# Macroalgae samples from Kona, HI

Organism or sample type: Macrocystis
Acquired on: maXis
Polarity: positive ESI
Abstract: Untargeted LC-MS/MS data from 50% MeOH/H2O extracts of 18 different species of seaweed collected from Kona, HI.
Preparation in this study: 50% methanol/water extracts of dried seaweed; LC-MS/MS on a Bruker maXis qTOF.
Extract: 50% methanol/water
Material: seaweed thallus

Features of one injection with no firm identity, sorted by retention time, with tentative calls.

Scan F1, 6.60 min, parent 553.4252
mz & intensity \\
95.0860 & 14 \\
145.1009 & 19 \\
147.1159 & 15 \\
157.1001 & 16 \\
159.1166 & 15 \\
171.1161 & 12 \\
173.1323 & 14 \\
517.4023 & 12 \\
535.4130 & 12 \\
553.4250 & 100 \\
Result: Tentative composition C36H57O4+.
Peak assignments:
m/z 95.0860 C7H11+
m/z 145.1009 C11H13+
m/z 147.1159 C11H15+
m/z 157.1001 C12H13+
m/z 159.1166 C12H15+
m/z 171.1161 C13H15+
m/z 173.1323 C13H17+
m/z 517.4023 C36H53O2+ (2 H2O lost)
m/z 535.4130 C36H55O3+ (H2O lost)
m/z 553.4250 C36H57O4+ precursor

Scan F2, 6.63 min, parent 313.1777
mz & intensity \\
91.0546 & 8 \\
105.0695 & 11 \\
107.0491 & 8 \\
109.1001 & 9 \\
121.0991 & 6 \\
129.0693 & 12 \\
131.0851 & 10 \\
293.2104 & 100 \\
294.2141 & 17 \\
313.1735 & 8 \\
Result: Low-mass fragments fit 131.0851 C10H11+, 129.0693 C10H9+, 107.0491 C7H7O+, 105.0695 C8H9+, 91.0546 C7H7+. No confident formula. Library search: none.

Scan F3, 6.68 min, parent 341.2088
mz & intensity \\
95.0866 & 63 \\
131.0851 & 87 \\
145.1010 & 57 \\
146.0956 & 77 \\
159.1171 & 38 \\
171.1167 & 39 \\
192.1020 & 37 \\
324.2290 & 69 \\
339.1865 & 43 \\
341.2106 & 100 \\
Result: Low-mass fragments fit 171.1167 C13H15+, 159.1171 C12H15+, 145.1010 C11H13+, 131.0851 C10H11+. No confident formula. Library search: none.
